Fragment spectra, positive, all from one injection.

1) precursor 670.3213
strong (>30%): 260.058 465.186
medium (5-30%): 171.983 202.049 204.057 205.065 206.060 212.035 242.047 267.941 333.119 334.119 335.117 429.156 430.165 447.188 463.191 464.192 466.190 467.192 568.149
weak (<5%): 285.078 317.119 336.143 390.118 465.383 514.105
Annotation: Candidate ion formulas, none certain: C36H48NO11+ 0.12. Observed at 53 s.

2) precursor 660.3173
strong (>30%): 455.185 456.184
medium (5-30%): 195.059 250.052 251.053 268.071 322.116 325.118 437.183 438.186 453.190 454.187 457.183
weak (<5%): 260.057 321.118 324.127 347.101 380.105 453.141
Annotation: Candidate ion formulas, none certain: C38H46NO9+ 0.16. Observed at 57 s.

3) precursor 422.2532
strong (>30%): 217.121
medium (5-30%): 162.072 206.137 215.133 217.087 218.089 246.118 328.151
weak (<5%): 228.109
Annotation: Ion formula probably C23H36NO6+. Observed at 59 s.
Fragment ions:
m/z 217.121 C14H17O2+
m/z 217.087 C13H13O3+
m/z 206.137 C9H20NO4+

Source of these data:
Sample origin: Homo sapiens
MS platform: maXis
Preparation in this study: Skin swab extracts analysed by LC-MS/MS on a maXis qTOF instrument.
Material: skin swab extract
Project: skin swabs
